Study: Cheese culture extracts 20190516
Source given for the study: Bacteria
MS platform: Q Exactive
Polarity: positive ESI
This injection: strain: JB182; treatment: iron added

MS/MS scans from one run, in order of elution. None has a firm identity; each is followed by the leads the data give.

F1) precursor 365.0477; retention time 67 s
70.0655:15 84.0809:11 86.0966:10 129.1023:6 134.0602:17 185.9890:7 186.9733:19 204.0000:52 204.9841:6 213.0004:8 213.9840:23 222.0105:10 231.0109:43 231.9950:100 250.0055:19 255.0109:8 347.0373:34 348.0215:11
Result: Neutral losses: NH3 to 348.0215, H2O to 347.0373. Formula candidates: C12H17N2O7S2+ (96% of fragment height). If right, neutral C12H16N2O7S2, [M+H]+. If C12H17N2O7S2+: fragments: 231.9950 C4H10NO6S2+, 204.0000 C3H10NO5S2+. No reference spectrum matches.

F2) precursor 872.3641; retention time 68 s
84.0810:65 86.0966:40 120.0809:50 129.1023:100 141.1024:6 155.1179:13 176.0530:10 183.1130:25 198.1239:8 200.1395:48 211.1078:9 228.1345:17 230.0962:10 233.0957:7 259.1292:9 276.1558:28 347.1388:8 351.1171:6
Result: Low-mass fragments fit 155.1179 C8H15N2O+, 129.1023 C6H13N2O+, 120.0809 C8H10N+, 86.0966 C5H12N+, 84.0810 C5H10N+. Commonly read as 120.0809 (phenylalanine immonium), 86.0966 (leucine or isoleucine immonium), 84.0810 (lysine or pipecolate immonium), though other structures fit. No formula scored well. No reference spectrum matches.

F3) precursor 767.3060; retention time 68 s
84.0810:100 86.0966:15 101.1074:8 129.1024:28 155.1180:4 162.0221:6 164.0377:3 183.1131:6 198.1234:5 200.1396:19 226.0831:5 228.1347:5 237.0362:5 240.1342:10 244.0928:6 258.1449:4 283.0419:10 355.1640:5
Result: Low-mass fragments fit 129.1024 C6H13N2O+, 101.1074 C5H13N2+, 86.0966 C5H12N+, 84.0810 C5H10N+. Commonly read as 86.0966 (leucine or isoleucine immonium), 84.0810 (lysine or pipecolate immonium), though other structures fit. No formula scored well. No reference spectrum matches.

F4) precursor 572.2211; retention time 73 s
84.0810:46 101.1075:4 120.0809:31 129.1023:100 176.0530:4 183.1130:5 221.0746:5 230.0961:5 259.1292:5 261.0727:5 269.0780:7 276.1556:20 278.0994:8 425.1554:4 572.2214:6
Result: Low-mass fragments fit 129.1023 C6H13N2O+, 120.0809 C8H10N+, 84.0810 C5H10N+. Commonly read as 120.0809 (phenylalanine immonium), 84.0810 (lysine or pipecolate immonium), though other structures fit. No formula scored well. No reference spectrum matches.

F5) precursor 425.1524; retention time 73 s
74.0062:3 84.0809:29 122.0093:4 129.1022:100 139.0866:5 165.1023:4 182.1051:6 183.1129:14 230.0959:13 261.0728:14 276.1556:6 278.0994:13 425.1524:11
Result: Low-mass fragments fit 129.1022 C6H13N2O+, 84.0809 C5H10N+. Commonly read as 84.0809 (lysine or pipecolate immonium), though other structures fit. No formula scored well. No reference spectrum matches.

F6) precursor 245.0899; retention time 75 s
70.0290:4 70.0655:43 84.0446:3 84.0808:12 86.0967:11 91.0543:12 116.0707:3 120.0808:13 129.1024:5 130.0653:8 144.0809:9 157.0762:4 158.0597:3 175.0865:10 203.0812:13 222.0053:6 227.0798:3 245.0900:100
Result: Ion C11H14N2NaO3+, likely [M+Na]+ of C11H14N2O3; structure open. Another ion of the same compound would help confirm this.

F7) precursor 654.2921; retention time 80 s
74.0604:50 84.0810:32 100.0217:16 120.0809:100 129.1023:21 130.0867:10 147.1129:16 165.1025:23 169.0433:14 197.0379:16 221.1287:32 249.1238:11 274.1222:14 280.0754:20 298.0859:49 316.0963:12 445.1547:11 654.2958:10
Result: Low-mass fragments fit 165.1025 C9H13N2O+, 129.1023 C6H13N2O+, 120.0809 C8H10N+, 84.0810 C5H10N+, 74.0604 C3H8NO+. Commonly read as 120.0809 (phenylalanine immonium), 84.0810 (lysine or pipecolate immonium), though other structures fit. No formula scored well. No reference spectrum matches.

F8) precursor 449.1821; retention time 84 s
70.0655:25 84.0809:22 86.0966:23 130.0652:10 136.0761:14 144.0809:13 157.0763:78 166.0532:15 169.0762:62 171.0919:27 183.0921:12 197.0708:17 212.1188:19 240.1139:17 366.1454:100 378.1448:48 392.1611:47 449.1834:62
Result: Ion formula probably C24H25N4O5+. Another ion of the same compound would help confirm this.

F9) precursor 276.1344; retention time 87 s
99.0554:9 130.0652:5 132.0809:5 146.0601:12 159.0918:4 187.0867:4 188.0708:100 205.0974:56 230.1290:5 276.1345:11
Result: Peaks explained: 230.1290 C13H16N3O+, 205.0974 C11H13N2O2+, 188.0708 C11H10NO2+, 146.0601 C9H8NO+, 132.0809 C9H10N+, 99.0554 C4H7N2O+. [M+H]+ of C14H17N3O3; probably Alanyl-tryptophan, CC(N)C(=O)NC(Cc1c[nH]c2ccccc12)C(=O)O or a near isomer.
Structure candidates for C14H17N3O3 [M+H]+, most likely first: Alanyl-tryptophan, CC(N)C(=O)NC(Cc1c[nH]c2ccccc12)C(=O)O (74%); other (26%)

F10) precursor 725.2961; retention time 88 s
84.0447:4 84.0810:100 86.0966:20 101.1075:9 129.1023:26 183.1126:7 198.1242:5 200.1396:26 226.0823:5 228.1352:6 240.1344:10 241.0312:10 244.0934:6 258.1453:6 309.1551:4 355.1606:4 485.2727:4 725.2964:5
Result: Low-mass fragments fit 129.1023 C6H13N2O+, 101.1075 C5H13N2+, 86.0966 C5H12N+, 84.0810 C5H10N+. Commonly read as 86.0966 (leucine or isoleucine immonium), 84.0810 (lysine or pipecolate immonium), though other structures fit. No formula scored well. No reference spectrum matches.

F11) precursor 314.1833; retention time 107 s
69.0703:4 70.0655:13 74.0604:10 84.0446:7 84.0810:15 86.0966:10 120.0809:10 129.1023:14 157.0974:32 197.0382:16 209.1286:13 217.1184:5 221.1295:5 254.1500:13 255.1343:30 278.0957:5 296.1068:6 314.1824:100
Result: Low-mass fragments fit 157.0974 C7H13N2O2+, 129.1023 C6H13N2O+, 84.0810 C5H10N+, 74.0604 C3H8NO+, 70.0655 C4H8N+. Commonly read as 84.0810 (lysine or pipecolate immonium), 70.0655 (proline immonium), though other structures fit. No formula scored well. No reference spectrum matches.

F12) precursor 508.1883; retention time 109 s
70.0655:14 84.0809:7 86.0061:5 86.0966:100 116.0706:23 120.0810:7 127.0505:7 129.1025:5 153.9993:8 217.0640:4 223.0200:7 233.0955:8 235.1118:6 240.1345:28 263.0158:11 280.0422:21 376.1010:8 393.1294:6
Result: Low-mass fragments fit 127.0505 C5H7N2O2+, 116.0706 C5H10NO2+, 86.0966 C5H12N+, 84.0809 C5H10N+, 70.0655 C4H8N+. Commonly read as 86.0966 (leucine or isoleucine immonium), though other structures fit. No formula scored well. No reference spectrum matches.

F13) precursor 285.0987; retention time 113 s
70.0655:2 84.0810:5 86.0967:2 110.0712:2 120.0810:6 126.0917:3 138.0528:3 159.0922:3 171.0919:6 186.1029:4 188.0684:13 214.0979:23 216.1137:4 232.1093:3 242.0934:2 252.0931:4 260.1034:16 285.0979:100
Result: Low-mass fragments fit 171.0919 C11H11N2+, 159.0922 C10H11N2+, 126.0917 C7H12NO+, 120.0810 C8H10N+, 84.0810 C5H10N+. Commonly read as 120.0810 (phenylalanine immonium), 84.0810 (lysine or pipecolate immonium), though other structures fit. No formula scored well. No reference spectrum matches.

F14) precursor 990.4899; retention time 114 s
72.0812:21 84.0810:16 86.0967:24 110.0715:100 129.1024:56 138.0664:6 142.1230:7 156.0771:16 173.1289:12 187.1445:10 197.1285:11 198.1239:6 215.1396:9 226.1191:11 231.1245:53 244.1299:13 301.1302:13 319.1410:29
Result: Low-mass fragments fit 129.1024 C6H13N2O+, 110.0715 C5H8N3+, 86.0967 C5H12N+, 84.0810 C5H10N+, 72.0812 C4H10N+. Commonly read as 110.0715 (histidine immonium), 86.0967 (leucine or isoleucine immonium), 84.0810 (lysine or pipecolate immonium), though other structures fit. No formula scored well. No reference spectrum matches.

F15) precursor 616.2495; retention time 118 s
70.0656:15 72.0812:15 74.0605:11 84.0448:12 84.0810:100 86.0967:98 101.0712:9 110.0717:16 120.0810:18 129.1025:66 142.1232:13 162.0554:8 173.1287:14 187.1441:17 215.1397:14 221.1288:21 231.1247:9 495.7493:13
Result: Low-mass fragments fit 129.1025 C6H13N2O+, 120.0810 C8H10N+, 110.0717 C5H8N3+, 86.0967 C5H12N+, 84.0810 C5H10N+. Commonly read as 120.0810 (phenylalanine immonium), 110.0717 (histidine immonium), 86.0967 (leucine or isoleucine immonium), though other structures fit. No formula scored well. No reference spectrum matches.

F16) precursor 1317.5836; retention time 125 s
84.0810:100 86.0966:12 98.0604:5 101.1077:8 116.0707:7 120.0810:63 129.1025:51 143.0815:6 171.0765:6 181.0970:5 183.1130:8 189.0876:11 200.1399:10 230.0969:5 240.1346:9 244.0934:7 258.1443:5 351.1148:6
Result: Low-mass fragments fit 129.1025 C6H13N2O+, 120.0810 C8H10N+, 101.1077 C5H13N2+, 86.0966 C5H12N+, 84.0810 C5H10N+. Commonly read as 120.0810 (phenylalanine immonium), 84.0810 (lysine or pipecolate immonium), though other structures fit. No formula scored well. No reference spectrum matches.

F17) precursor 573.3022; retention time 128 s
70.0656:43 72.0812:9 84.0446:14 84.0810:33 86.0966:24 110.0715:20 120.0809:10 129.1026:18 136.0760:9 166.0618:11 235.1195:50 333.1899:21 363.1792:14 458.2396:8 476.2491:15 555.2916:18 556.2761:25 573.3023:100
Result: Neutral losses: NH3 to 556.2761, H2O to 555.2916. Low-mass fragments fit 129.1026 C6H13N2O+, 110.0715 C5H8N3+, 86.0966 C5H12N+, 84.0810 C5H10N+, 70.0656 C4H8N+. Commonly read as 110.0715 (histidine immonium), 86.0966 (leucine or isoleucine immonium), 84.0810 (lysine or pipecolate immonium), though other structures fit. Formula candidates: C31H46ClN4O2S+ (100% of fragment height). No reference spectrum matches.

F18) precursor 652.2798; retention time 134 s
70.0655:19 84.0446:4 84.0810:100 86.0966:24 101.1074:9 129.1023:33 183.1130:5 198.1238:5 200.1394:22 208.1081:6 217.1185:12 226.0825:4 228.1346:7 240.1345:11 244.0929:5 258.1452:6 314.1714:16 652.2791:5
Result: Low-mass fragments fit 129.1023 C6H13N2O+, 101.1074 C5H13N2+, 86.0966 C5H12N+, 84.0810 C5H10N+, 70.0655 C4H8N+. Commonly read as 86.0966 (leucine or isoleucine immonium), 84.0810 (lysine or pipecolate immonium), 70.0655 (proline immonium), though other structures fit. No formula scored well. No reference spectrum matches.

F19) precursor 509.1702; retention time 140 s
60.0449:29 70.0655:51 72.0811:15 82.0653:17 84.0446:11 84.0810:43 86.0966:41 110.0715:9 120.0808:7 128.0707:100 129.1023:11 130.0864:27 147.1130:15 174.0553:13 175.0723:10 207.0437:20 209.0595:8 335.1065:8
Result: Low-mass fragments fit 128.0707 C6H10NO2+, 86.0966 C5H12N+, 84.0810 C5H10N+, 70.0655 C4H8N+, 60.0449 C2H6NO+. Commonly read as 86.0966 (leucine or isoleucine immonium), 84.0810 (lysine or pipecolate immonium), 70.0655 (proline immonium), though other structures fit. Formula candidates: C22H29N4O8S+ (96% of fragment height); C30H25N2O6+ (90% of fragment height). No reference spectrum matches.

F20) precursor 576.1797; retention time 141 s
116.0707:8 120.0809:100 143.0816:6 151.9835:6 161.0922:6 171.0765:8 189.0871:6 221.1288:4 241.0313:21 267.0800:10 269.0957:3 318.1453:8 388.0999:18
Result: Low-mass fragments fit 171.0765 C7H11N2O3+, 161.0922 C6H13N2O3+, 143.0816 C6H11N2O2+, 120.0809 C8H10N+, 116.0707 C5H10NO2+. Commonly read as 120.0809 (phenylalanine immonium), though other structures fit. Formula candidates: C30H30N3O7S+ (93% of fragment height). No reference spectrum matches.

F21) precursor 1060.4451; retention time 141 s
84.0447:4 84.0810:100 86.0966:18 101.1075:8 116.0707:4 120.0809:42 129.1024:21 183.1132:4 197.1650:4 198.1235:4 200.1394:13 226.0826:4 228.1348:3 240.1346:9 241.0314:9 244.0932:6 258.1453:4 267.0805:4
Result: Low-mass fragments fit 129.1024 C6H13N2O+, 120.0809 C8H10N+, 101.1075 C5H13N2+, 86.0966 C5H12N+, 84.0810 C5H10N+. Commonly read as 120.0809 (phenylalanine immonium), 86.0966 (leucine or isoleucine immonium), 84.0810 (lysine or pipecolate immonium), though other structures fit. No formula scored well. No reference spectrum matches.

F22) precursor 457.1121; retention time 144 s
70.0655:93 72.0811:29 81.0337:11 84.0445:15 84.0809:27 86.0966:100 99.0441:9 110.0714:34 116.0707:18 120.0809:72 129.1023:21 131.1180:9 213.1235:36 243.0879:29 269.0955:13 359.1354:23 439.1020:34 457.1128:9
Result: Neutral losses: H2O to 439.1020, H3PO4 to 359.1354. Assigned ions: 439.1020 C17H20N4O8P+, 213.1235 C10H17N2O3+, 120.0809 C8H10N+, 110.0714 C5H8N3+, 86.0966 C5H12N+, 70.0655 C4H8N+. Tentatively flavin mononucleotide, Cc1cc2nc3c(O)nc(=O)nc-3n(CC(O)C(O)C(O)COP(=O)(O)O)c2cc1C (C17H21N4O9P, [M+H]+).
Structure candidates for C17H21N4O9P [M+H]+, most likely first: flavin mononucleotide, Cc1cc2nc3c(O)nc(=O)nc-3n(CC(O)C(O)C(O)COP(=O)(O)O)c2cc1C (60%); Cc1cc2nc3c(=O)[nH]c(=O)nc-3n(CC(O)C(OP(=O)(O)O)C(O)CO)c2cc1C (14%); Cc1cc2nc3c(=O)[nH]c(=O)nc-3n(CC(O)C(O)C(CO)OP(=O)(O)O)c2cc1C (9%); Cc1ccc2c(nc3c(=O)[nH]c(=O)nc-3n2CC(O)C(O)C(O)COP(=O)(O)O)c1C (6%); Cc1cc2nc3c(=O)n(P(=O)(O)O)c(=O)nc-3n(CC(O)C(O)C(O)CO)c2cc1C (5%); other (6%)

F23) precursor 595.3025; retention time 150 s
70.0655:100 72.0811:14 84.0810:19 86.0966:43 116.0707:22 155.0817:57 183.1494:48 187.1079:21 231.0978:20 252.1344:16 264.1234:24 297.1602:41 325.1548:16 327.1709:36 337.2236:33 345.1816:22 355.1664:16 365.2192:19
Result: Low-mass fragments fit 155.0817 C7H11N2O2+, 116.0707 C5H10NO2+, 86.0966 C5H12N+, 84.0810 C5H10N+, 70.0655 C4H8N+. Commonly read as 86.0966 (leucine or isoleucine immonium), 84.0810 (lysine or pipecolate immonium), 70.0655 (proline immonium), though other structures fit. Formula candidates: C33H43N2O8+ (96% of fragment height). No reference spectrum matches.

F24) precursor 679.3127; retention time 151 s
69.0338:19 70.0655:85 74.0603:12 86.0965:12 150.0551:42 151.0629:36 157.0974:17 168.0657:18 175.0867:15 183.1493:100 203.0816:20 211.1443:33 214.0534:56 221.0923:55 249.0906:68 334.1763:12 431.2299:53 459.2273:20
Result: Fragments: 214.0534 C9H12NO3S+, 183.1493 C10H19N2O+, 70.0655 C4H8N+. Ion C31H47N6O9S+, likely [M+H]+ of C31H46N6O9S; structure open.

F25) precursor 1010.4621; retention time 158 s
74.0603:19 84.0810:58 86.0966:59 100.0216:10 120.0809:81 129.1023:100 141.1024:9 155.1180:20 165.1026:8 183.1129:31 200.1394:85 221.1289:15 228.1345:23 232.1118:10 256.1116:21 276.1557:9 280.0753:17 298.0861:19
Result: Low-mass fragments fit 155.1180 C8H15N2O+, 129.1023 C6H13N2O+, 120.0809 C8H10N+, 86.0966 C5H12N+, 84.0810 C5H10N+. Commonly read as 120.0809 (phenylalanine immonium), 86.0966 (leucine or isoleucine immonium), 84.0810 (lysine or pipecolate immonium), though other structures fit. No formula scored well. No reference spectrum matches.
